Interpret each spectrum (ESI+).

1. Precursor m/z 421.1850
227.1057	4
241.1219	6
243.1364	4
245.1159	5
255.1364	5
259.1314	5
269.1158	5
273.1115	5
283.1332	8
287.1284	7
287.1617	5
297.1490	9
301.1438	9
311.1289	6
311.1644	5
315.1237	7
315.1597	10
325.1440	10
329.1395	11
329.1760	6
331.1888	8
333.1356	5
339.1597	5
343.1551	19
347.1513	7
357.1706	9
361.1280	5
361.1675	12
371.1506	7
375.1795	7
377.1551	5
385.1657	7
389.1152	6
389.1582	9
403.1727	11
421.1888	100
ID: Mass differences fit H2O to 403.1727, CH4O to 389.1582, CH2O2 to 375.1795, C6H12O6 to 241.1219. Observed at 383 s.

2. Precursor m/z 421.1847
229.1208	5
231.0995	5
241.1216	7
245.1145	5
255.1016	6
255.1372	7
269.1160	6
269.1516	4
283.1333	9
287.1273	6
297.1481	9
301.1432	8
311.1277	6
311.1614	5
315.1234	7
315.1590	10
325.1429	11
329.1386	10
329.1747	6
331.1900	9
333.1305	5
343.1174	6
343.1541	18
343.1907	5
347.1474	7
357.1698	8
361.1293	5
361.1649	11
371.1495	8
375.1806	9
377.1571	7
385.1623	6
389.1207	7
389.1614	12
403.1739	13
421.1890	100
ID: Mass differences fit H2O to 403.1739, 2 H2O to 385.1623, C6H12O6 to 241.1216. Observed at 384 s.

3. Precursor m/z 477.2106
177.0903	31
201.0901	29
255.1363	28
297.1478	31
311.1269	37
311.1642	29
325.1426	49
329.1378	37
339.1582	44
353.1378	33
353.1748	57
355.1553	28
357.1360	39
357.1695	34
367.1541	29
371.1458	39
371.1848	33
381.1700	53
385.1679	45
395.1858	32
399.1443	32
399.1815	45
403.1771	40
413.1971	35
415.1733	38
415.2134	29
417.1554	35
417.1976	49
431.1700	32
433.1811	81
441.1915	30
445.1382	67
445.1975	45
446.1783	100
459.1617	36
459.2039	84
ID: Ion C25H33O9+, likely [M+H]+ of C25H32O9; structure open. Observed at 385 s.

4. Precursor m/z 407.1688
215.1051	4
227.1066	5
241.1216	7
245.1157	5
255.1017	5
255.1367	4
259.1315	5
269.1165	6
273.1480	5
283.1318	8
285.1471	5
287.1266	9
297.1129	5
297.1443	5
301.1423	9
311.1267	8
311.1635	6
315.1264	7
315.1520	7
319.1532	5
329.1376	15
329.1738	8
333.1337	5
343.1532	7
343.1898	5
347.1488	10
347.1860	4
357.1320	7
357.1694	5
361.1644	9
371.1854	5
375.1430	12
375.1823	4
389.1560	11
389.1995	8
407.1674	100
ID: Ion C21H27O8+, likely [M+H]+ of C21H26O8; structure open. Confidence 0.86. Observed at 386 s.
Peak formulas, by exact mass: 215.1051: C14H15O2+ | 227.1066: C15H15O2+ | 241.1216: C16H17O2+ | 245.1157: C15H17O3+ | 255.1367: C17H19O2+ | 259.1315: C16H19O3+ | 269.1165: C17H17O3+ | 273.1480: C17H21O3+ | 283.1318: C18H19O3+ | 285.1471: C18H21O3+ | 287.1266: C17H19O4+ | 301.1423: C18H21O4+ | 311.1267: C19H19O4+ | 311.1635: C20H23O3+ | 319.1532: C18H23O5+ | 329.1376: C19H21O5+ | 329.1738: C20H25O4+ | 343.1532: C20H23O5+ | 347.1488: C19H23O6+ | 357.1320: C20H21O6+ | 361.1644: C20H25O6+ | 375.1430: C20H23O7+ | 407.1674: precursor

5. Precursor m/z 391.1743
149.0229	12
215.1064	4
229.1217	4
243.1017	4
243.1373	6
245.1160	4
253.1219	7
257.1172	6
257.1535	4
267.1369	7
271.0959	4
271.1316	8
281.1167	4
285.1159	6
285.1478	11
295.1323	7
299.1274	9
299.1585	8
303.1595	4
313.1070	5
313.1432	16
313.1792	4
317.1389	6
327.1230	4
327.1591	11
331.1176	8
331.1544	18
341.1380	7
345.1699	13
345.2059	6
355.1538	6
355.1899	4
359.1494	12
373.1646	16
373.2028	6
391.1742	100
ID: Ion C21H27O7+, likely [M+H]+ of C21H26O7; structure open. Confidence 0.93. Observed at 386 s.
Peak formulas, by exact mass: 149.0229: C8H5O3+ | 215.1064: C14H15O2+ | 229.1217: C15H17O2+ | 243.1373: C16H19O2+ | 245.1160: C15H17O3+ | 253.1219: C17H17O2+ | 257.1172: C16H17O3+ | 257.1535: C17H21O2+ | 267.1369: C18H19O2+ | 271.0959: C16H15O4+ | 271.1316: C17H19O3+ | 281.1167: C18H17O3+ | 285.1478: C18H21O3+ | 295.1323: C19H19O3+ | 299.1274: C18H19O4+ | 313.1070: C18H17O5+ | 313.1432: C19H21O4+ | 313.1792: C20H25O3+ | 327.1591: C20H23O4+ | 331.1176: C18H19O6+ | 341.1380: C20H21O5+ | 355.1538: C21H23O5+ | 373.1646: C21H25O6+ | 391.1742: precursor

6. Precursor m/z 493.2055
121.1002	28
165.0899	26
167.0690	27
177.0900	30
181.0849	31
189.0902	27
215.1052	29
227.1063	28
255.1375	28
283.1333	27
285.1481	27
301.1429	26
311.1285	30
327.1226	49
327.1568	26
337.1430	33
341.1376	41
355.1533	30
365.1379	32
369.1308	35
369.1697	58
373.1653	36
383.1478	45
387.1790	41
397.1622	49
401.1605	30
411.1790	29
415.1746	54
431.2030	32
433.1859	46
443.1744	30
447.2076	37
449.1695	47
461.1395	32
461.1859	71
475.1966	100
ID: Composition C25H33O10+; not identified further. Confidence 0.91. Observed at 386 s.
Peak formulas, by exact mass: 121.1002: C9H13+ | 165.0899: C10H13O2+ | 167.0690: C9H11O3+ | 177.0900: C11H13O2+ | 181.0849: C10H13O3+ | 189.0902: C12H13O2+ | 215.1052: C14H15O2+ | 227.1063: C15H15O2+ | 255.1375: C17H19O2+ | 285.1481: C18H21O3+ | 301.1429: C18H21O4+ | 327.1226: C19H19O5+ | 327.1568: C20H23O4+ | 341.1376: C20H21O5+ | 355.1533: C21H23O5+ | 365.1379: C22H21O5+ | 369.1697: C22H25O5+ | 383.1478: C22H23O6+ | 387.1790: C22H27O6+ | 397.1622: C23H25O6+ | 411.1790: C24H27O6+ | 415.1746: C23H27O7+ | 431.2030: C24H31O7+

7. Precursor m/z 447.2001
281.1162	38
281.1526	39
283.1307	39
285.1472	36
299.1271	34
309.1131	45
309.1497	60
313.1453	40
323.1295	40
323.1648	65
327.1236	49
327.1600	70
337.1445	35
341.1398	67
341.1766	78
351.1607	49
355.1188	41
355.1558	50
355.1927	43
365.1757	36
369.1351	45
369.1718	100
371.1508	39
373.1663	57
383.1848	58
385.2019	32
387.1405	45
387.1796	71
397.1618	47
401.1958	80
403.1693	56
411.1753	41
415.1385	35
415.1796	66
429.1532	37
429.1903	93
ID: Composition C24H31O8+; not identified further. This scan alone may not settle the call. Observed at 389 s.

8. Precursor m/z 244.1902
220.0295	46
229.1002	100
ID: Composition C13H26NO3+; not identified further. This scan alone may not settle the call. Observed at 393 s.

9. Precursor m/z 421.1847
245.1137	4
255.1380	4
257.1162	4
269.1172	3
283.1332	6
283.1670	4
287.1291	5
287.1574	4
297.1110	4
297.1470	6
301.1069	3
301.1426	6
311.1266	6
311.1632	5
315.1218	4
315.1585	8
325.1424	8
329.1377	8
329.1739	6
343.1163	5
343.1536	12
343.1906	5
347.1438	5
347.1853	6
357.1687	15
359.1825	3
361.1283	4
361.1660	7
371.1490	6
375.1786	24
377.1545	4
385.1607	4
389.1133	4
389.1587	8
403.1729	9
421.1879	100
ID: Mass differences fit H2O to 403.1729, CH4O to 389.1587, CH2O2 to 375.1786, CH2O2 + H2O to 357.1687. Ranked ion formulas (unconfirmed): C23H25N4O4+, score 0.13. Observed at 395 s.

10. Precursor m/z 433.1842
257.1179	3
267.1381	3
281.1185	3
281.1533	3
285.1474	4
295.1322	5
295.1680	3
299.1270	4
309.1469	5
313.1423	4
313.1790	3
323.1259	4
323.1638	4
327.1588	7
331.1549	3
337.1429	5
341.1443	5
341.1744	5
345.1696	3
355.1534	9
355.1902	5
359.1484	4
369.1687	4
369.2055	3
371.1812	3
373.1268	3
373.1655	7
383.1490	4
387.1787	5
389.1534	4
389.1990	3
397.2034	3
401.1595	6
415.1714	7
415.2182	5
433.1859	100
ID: Ion C23H29O8+, likely [M+H]+ of C23H28O8; structure open. Confidence 0.73. Observed at 397 s.
Peak formulas, by exact mass: 281.1533: C19H21O2+ | 285.1474: C18H21O3+ | 295.1322: C19H19O3+ | 295.1680: C20H23O2+ | 299.1270: C18H19O4+ | 309.1469: C20H21O3+ | 313.1423: C19H21O4+ | 313.1790: C20H25O3+ | 323.1259: C20H19O4+ | 323.1638: C21H23O3+ | 327.1588: C20H23O4+ | 337.1429: C21H21O4+ | 341.1744: C21H25O4+ | 345.1696: C20H25O5+ | 355.1534: C21H23O5+ | 355.1902: C22H27O4+ | 359.1484: C20H23O6+ | 369.1687: C22H25O5+ | 373.1268: C20H21O7+ | 383.1490: C22H23O6+ | 387.1787: C22H27O6+ | 401.1595: C22H25O7+ | 433.1859: precursor

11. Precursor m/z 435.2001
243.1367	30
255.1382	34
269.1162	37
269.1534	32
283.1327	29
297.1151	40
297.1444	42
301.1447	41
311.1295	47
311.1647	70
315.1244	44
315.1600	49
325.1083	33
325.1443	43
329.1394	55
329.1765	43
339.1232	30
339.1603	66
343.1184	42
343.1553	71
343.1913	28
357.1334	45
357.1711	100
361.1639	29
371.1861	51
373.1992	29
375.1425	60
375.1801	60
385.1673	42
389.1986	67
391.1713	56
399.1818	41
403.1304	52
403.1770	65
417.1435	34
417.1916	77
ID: Composition C23H31O8+; not identified further. This scan alone may not settle the call. Observed at 399 s.

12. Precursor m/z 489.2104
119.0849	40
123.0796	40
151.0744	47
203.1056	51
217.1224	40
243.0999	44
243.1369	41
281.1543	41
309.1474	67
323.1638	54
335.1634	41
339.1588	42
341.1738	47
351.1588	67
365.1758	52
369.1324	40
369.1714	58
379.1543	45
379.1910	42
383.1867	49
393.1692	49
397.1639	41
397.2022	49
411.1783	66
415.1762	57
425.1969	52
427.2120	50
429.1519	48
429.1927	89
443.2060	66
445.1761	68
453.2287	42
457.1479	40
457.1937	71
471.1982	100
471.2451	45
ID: Ion C26H33O9+, likely [M+H]+ of C26H32O9; structure open. Confidence 0.71. Observed at 400 s.
Chance of each structure for C26H32O9 [M+H]+: Terretonin, C=C1CC2(O)C3(C)CCC(=O)C(C)(C)C3=C(O)C(=O)C2(C)C2C(=O)OC(C)(C(=O)OC)C(=O)C12C, p=0.28 | COC(=O)C12C3C4OC(=O)C3(C)CC3=C(C)C5=C(CC(OC1(O)C(C)O4)C32C)C(C)(C)OC(=O)C5, p=0.05 | other, p=0.67
Peak formulas, by exact mass: 119.0849: C9H11+ | 123.0796: C8H11O+ | 151.0744: C9H11O2+ | 203.1056: C13H15O2+ | 217.1224: C14H17O2+ | 243.0999: C15H15O3+ | 243.1369: C16H19O2+ | 309.1474: C20H21O3+ | 323.1638: C21H23O3+ | 335.1634: C22H23O3+ | 339.1588: C21H23O4+ | 341.1738: C21H25O4+ | 351.1588: C22H23O4+ | 369.1324: C21H21O6+ | 393.1692: C24H25O5+ | 397.1639: C23H25O6+ | 411.1783: C24H27O6+ | 429.1519: C23H25O8+ | 443.2060: C25H31O7+ | 471.1982: C26H31O8+

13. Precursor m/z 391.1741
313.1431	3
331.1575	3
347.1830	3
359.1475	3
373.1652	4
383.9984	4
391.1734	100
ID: Ion C21H27O7+, likely [M+H]+ of C21H26O7; structure open. Observed at 401 s.

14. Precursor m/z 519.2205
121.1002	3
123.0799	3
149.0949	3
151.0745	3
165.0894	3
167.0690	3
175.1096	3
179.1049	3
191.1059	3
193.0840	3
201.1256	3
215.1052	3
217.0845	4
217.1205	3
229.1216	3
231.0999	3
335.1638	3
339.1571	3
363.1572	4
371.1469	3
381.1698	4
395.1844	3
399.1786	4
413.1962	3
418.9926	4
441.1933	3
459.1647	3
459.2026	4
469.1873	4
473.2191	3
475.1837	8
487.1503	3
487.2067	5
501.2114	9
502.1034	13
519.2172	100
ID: Mass differences fit C6H12O6 to 339.1571. Fragments with one fitting formula: 123.0799 C8H11O+, 121.1002 C9H13+. Observed at 402 s.

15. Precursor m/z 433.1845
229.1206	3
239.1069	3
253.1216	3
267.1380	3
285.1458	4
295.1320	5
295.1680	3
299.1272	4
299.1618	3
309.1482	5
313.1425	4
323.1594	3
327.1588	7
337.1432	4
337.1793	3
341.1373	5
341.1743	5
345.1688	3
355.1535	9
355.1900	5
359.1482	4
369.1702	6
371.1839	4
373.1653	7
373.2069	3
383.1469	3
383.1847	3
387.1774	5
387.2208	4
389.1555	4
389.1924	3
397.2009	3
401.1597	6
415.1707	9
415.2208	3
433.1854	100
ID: Ion C23H29O8+, likely [M+H]+ of C23H28O8; structure open. Confidence 0.72. Observed at 403 s.
Peak formulas, by exact mass: 229.1206: C15H17O2+ | 253.1216: C17H17O2+ | 267.1380: C18H19O2+ | 295.1320: C19H19O3+ | 295.1680: C20H23O2+ | 299.1272: C18H19O4+ | 299.1618: C19H23O3+ | 309.1482: C20H21O3+ | 313.1425: C19H21O4+ | 327.1588: C20H23O4+ | 337.1432: C21H21O4+ | 337.1793: C22H25O3+ | 341.1373: C20H21O5+ | 341.1743: C21H25O4+ | 345.1688: C20H25O5+ | 355.1535: C21H23O5+ | 355.1900: C22H27O4+ | 359.1482: C20H23O6+ | 371.1839: C22H27O5+ | 383.1469: C22H23O6+ | 387.1774: C22H27O6+ | 433.1854: precursor

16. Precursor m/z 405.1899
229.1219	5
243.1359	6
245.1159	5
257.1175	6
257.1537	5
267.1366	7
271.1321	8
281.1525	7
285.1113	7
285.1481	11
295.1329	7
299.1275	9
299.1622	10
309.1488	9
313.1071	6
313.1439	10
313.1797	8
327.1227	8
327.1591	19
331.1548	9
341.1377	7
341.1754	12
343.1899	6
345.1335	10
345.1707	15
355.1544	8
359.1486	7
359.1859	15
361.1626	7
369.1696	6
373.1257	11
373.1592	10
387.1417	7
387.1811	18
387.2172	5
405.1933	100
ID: Mass differences fit C2H6O to 359.1486, C6H10O5 to 243.1359. Ranked ion formulas (unconfirmed): C23H25N4O3+, score 0.12. Observed at 405 s.

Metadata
Source given for the study: environmental samples
Acquired on: Q Exactive
Material: deep seawater dissolved organic matter
Setting: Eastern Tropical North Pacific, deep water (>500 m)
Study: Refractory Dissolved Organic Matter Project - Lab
